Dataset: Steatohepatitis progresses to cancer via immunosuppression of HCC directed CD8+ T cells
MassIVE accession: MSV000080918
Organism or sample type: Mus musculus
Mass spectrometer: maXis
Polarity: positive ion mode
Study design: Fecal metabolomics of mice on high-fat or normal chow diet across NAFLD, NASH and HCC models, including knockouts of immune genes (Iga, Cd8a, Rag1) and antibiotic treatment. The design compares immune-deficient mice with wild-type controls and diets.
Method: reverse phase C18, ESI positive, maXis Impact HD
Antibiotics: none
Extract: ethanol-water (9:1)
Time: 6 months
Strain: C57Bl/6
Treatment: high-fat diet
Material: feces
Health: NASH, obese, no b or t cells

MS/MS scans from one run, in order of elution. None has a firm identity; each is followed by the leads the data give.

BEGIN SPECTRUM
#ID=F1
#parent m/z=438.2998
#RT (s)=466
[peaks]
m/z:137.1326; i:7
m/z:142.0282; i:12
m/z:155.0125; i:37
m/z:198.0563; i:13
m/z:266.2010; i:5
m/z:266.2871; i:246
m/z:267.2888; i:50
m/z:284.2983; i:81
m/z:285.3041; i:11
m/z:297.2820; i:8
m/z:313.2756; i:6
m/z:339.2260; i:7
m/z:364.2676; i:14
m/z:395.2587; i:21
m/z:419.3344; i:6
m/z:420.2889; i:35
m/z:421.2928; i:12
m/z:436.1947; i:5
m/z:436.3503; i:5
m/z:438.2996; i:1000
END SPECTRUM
Ion formula C21H45NO6P+; adduct and structure open.

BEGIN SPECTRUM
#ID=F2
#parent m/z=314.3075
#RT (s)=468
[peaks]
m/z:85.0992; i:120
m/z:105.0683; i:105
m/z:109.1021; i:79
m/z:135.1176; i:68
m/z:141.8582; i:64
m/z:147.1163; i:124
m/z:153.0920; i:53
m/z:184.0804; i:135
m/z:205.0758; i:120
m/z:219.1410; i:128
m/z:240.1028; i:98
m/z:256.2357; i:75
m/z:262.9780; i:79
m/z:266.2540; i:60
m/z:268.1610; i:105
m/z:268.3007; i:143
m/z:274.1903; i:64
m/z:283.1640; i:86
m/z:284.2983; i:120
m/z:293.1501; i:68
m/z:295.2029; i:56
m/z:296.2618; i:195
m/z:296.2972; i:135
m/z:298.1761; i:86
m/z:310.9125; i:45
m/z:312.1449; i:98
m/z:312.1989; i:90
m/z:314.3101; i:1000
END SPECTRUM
Mass differences fit H2O to 296.2972, CH2O to 284.2983, CH2O2 to 268.3007. Low-mass fragments fit 109.1021 C8H13+.

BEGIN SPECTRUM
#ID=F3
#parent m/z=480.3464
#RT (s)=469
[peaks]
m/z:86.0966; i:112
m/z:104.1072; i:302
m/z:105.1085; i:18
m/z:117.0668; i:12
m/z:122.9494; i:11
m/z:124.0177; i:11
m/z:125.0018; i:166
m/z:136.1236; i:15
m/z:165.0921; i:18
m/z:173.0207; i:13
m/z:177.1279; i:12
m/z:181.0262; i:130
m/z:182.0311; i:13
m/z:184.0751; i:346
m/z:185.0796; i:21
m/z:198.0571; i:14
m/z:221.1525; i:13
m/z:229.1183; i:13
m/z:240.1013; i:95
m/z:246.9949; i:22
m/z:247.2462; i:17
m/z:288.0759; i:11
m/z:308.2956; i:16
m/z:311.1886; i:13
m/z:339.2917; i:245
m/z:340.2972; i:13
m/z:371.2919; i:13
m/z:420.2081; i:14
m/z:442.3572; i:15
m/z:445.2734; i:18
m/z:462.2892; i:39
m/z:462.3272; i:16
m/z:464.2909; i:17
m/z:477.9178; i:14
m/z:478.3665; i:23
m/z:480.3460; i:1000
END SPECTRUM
C24H51NO6P+; most likely C24H50NO6P as [M+H]+. No structure assigned. Confidence 0.93.
Assigned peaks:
- m/z 480.3460 precursor
- m/z 339.2917 C21H39O3+
- m/z 308.2956 C20H38NO+
- m/z 181.0262 C5H10O5P+
- m/z 165.0921 C10H13O2+
- m/z 104.1072 C5H14NO+
- m/z 86.0966 C5H12N+

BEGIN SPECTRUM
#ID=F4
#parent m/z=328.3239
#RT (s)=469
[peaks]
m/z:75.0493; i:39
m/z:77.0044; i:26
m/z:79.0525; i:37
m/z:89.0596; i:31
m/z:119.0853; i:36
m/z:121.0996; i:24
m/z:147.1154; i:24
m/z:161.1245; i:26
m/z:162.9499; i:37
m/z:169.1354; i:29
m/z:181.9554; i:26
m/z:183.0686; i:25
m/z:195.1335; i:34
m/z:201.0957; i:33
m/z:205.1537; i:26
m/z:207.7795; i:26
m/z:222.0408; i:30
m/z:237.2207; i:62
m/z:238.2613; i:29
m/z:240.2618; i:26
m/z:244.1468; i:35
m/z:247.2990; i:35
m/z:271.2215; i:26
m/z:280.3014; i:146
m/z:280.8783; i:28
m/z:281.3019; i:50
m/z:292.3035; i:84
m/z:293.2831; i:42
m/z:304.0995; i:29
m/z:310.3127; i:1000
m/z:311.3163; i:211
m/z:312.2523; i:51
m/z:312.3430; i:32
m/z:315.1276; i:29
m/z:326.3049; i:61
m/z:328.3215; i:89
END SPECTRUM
Ion formula probably C20H42NO2+. Confidence 0.59.
Assigned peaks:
- m/z 328.3215 precursor
- m/z 310.3127 C20H40NO+ (H2O lost)
- m/z 293.2831 C20H37O+ (H2O + NH3 lost)
- m/z 280.3014 C19H38N+ (CH4O2 lost)

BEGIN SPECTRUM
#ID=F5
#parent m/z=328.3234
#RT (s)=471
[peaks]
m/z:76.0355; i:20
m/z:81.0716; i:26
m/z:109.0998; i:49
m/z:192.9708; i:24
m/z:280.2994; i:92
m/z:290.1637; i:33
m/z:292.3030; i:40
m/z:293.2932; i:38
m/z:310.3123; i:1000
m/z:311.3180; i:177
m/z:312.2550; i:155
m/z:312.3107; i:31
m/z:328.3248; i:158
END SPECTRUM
Ion formula probably C20H42NO2+. Confidence 0.82.
Assigned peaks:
- m/z 310.3123 C20H40NO+ (H2O lost)
- m/z 280.2994 C19H38N+ (CH4O2 lost)
- m/z 109.0998 C8H13+
Possible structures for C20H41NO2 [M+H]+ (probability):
- N,N-Dimethylsphingosine, CCCCCCCCCCCCCC=CC(O)C(CO)N(C)C (0.10)
- not listed (0.90)

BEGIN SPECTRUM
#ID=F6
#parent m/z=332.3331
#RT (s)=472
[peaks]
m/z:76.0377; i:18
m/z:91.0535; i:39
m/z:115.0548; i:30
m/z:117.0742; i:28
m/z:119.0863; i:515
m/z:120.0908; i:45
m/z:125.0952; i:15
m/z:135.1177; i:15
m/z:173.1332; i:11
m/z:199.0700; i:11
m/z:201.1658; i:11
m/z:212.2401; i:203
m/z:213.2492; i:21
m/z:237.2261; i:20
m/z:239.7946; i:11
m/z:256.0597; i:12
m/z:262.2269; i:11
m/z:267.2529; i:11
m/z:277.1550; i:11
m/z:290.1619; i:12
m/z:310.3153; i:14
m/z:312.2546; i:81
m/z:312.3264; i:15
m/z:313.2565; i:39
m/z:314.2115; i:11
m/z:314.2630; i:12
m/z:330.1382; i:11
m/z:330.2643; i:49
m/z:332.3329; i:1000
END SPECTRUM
[M]+ of C23H42N; a weak lead is dodecyl-[(4-ethylphenyl)methyl]-dimethylazanium, CCCCCCCCCCCC[N+](C)(C)Cc1ccc(CC)cc1 or something close to it. A better scan would help confirm this. Confidence 0.64.
Assigned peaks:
- m/z 332.3329 precursor
- m/z 119.0863 C9H11+
- m/z 91.0535 C7H7+
Possible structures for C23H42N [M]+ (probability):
- dodecyl-[(4-ethylphenyl)methyl]-dimethylazanium, CCCCCCCCCCCC[N+](C)(C)Cc1ccc(CC)cc1 (0.64)
- not listed (0.36)

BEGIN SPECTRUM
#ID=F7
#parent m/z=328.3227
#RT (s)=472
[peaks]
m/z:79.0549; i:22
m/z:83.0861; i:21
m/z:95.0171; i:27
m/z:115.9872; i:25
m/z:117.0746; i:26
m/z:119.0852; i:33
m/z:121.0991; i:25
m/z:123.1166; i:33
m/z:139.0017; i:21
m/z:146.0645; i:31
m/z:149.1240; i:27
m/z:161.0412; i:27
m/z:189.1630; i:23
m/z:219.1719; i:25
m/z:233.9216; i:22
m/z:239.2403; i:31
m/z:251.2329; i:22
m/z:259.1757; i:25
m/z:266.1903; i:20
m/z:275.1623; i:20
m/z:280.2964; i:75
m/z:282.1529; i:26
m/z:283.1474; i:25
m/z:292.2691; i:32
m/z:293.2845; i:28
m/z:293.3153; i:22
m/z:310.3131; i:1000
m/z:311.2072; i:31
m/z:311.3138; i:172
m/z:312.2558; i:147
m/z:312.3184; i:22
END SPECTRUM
C20H42NO2+; most likely C20H41NO2 as [M+H]+. No structure assigned. Confidence 0.80.
Assigned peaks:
- m/z 310.3131 C20H40NO+ (H2O lost)

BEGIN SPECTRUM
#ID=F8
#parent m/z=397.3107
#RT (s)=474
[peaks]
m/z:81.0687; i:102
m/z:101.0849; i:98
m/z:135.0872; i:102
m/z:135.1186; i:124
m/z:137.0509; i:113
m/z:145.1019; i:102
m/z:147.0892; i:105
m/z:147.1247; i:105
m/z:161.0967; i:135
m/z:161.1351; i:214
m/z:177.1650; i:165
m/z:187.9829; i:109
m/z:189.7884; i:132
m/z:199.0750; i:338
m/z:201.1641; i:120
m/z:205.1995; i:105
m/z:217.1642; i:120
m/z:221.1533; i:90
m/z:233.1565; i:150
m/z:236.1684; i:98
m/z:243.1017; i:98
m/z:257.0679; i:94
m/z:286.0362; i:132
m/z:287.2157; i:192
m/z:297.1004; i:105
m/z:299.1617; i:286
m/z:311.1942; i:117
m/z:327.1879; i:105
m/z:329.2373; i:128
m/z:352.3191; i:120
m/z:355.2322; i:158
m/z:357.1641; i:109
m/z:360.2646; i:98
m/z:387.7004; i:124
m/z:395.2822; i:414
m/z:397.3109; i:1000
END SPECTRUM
Ion formula probably C27H41O2+. A better scan would help confirm this. Some main peaks are unassigned, so the spectrum may be mixed.

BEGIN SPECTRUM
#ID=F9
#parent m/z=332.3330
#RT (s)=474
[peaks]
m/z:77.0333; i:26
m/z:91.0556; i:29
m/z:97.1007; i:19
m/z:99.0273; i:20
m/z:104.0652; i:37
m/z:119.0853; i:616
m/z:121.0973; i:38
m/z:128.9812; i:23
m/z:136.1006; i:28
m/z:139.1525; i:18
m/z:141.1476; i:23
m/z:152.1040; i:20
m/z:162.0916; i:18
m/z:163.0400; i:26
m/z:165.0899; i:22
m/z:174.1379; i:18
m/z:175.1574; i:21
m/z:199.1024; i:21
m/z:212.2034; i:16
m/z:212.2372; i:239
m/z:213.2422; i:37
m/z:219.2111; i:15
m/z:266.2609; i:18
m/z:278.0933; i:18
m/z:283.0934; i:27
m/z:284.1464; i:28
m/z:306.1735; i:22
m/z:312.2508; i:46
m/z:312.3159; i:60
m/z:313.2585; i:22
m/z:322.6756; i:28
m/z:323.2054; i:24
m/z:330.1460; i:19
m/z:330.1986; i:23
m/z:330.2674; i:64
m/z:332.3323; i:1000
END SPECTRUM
Ion formula probably C23H42N+. Confidence 0.82.
Assigned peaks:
- m/z 332.3323 precursor
- m/z 212.2372 C14H30N+
- m/z 119.0853 C9H11+
- m/z 91.0556 C7H7+

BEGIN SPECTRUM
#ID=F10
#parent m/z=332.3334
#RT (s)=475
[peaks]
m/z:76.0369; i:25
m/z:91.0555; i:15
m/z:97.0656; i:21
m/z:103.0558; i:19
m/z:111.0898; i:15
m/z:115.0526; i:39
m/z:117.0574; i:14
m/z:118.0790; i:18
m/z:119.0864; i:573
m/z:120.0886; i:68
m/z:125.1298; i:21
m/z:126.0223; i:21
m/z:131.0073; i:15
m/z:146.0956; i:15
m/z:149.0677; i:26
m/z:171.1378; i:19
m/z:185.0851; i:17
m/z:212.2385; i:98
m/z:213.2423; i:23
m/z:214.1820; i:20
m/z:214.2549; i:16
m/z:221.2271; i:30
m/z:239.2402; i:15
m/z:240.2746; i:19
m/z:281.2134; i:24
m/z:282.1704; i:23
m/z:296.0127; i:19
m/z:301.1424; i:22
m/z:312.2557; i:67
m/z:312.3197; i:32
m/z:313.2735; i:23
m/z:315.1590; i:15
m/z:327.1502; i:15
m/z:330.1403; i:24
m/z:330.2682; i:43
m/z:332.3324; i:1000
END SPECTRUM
[M]+ of C23H42N; a weak lead is dodecyl-[(4-ethylphenyl)methyl]-dimethylazanium, CCCCCCCCCCCC[N+](C)(C)Cc1ccc(CC)cc1 or something close to it. Class: Benzene and substituted derivatives. A better scan would help confirm this. Confidence 0.67.
Assigned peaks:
- m/z 332.3324 precursor
- m/z 221.2271 C16H29+
- m/z 212.2385 C14H30N+
- m/z 119.0864 C9H11+
Possible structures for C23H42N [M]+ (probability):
- dodecyl-[(4-ethylphenyl)methyl]-dimethylazanium, CCCCCCCCCCCC[N+](C)(C)Cc1ccc(CC)cc1 (0.67)
- not listed (0.33)

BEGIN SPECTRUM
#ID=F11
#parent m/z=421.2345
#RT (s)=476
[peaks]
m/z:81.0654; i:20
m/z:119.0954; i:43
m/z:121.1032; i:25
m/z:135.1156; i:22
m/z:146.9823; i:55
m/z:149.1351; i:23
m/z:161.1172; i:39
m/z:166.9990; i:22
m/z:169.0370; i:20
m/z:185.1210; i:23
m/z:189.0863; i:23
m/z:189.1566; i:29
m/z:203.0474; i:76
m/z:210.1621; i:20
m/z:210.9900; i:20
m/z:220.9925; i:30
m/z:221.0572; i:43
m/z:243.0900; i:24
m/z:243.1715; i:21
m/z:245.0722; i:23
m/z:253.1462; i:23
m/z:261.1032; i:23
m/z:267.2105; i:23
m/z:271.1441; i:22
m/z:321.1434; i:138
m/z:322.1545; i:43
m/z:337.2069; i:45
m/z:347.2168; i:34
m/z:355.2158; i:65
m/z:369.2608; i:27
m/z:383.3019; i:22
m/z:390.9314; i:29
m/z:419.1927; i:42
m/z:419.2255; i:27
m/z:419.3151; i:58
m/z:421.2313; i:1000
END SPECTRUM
Tentatively Tri(butoxyethyl)phosphate, CCCCOCCOP(=O)(OCCOCCCC)OCCOCCCC (C18H39O7P, [M+Na]+).

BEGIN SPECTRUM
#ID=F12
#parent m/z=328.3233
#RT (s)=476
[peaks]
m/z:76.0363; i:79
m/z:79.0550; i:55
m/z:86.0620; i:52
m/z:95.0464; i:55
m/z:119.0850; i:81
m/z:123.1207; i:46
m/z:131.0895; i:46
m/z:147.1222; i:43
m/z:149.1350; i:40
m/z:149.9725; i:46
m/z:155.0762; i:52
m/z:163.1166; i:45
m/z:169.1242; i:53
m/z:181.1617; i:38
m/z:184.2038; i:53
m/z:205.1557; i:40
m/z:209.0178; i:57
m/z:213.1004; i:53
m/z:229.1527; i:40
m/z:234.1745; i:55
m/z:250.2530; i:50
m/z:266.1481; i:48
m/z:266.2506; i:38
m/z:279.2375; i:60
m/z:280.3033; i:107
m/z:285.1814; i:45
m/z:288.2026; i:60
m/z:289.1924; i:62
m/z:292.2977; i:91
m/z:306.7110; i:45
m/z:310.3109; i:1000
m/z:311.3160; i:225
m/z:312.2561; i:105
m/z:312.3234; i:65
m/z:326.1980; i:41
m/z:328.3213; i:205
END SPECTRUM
Ion formula probably C20H42NO2+. Confidence 0.59.
Assigned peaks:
- m/z 328.3213 precursor
- m/z 310.3109 C20H40NO+ (H2O lost)
- m/z 292.2977 C20H38N+ (2 H2O lost)
- m/z 250.2530 C17H32N+ (C3H10O2 lost)
- m/z 119.0850 C9H11+
- m/z 79.0550 C6H7+

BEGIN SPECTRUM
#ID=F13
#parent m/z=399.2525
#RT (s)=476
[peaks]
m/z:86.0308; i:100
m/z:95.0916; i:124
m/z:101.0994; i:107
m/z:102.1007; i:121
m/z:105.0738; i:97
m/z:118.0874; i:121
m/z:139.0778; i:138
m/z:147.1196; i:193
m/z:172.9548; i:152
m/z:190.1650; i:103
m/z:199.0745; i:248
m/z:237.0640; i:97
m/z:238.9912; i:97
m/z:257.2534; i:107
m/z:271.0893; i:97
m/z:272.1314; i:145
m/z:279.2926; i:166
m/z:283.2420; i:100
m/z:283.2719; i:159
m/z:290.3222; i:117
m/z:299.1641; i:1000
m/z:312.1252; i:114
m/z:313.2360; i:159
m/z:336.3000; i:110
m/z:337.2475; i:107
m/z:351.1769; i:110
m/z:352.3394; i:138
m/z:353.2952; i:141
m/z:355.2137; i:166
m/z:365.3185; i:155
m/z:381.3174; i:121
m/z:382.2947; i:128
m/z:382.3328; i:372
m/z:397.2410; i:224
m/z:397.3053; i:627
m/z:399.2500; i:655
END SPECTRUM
Tentatively Tri(butoxyethyl)phosphate, CCCCOCCOP(=O)(OCCOCCCC)OCCOCCCC (C18H39O7P, [M+H]+). Some main peaks are unassigned, so the spectrum may be mixed.

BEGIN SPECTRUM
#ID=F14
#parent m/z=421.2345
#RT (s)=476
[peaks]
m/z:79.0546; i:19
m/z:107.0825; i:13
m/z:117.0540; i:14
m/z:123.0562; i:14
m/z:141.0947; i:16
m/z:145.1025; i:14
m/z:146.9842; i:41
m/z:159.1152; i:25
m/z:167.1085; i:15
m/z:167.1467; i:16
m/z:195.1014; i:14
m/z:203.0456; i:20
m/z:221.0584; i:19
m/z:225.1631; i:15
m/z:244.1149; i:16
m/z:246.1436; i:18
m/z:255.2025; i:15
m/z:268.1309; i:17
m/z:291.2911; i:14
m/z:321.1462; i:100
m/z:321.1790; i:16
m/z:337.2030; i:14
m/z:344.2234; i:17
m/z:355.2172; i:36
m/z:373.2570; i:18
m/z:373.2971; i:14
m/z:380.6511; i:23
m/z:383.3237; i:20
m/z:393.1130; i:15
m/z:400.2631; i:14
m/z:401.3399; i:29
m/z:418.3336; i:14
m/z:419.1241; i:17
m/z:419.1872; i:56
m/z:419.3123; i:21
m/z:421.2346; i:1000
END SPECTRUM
Tentatively Tri(butoxyethyl)phosphate, CCCCOCCOP(=O)(OCCOCCCC)OCCOCCCC (C18H39O7P, [M+Na]+).

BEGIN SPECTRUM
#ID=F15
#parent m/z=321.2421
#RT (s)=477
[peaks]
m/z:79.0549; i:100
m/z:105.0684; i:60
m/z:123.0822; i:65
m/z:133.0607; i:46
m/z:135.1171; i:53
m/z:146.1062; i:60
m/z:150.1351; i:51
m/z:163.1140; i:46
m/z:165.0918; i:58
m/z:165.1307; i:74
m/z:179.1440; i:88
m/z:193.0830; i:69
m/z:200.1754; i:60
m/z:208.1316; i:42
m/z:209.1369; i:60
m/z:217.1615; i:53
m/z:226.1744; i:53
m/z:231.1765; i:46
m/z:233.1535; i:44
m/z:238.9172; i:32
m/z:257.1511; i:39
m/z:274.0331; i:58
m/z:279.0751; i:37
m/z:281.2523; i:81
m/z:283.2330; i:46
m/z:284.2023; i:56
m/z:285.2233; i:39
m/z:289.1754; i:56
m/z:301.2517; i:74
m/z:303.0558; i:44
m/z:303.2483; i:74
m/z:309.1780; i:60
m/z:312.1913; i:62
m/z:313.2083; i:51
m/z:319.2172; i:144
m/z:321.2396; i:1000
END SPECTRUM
Ion formula probably C20H33O3+.

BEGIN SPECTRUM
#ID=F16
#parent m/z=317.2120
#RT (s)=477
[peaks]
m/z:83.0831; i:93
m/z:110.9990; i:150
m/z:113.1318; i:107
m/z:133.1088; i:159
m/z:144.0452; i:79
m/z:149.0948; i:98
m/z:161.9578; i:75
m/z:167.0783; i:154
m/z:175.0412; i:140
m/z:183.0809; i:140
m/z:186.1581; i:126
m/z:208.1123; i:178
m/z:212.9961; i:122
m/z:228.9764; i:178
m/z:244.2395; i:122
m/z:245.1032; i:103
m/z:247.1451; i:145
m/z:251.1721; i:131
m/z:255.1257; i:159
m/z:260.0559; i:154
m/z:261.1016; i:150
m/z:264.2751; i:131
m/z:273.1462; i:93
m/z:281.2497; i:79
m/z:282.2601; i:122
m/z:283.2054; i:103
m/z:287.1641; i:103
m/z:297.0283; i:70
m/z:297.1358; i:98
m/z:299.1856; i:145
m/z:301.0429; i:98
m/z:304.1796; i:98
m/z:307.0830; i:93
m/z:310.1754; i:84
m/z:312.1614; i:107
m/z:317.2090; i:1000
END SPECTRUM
Ion formula probably C18H30NaO3+. Another ion of the same compound would help confirm this. Some main peaks are unassigned, so the spectrum may be mixed.
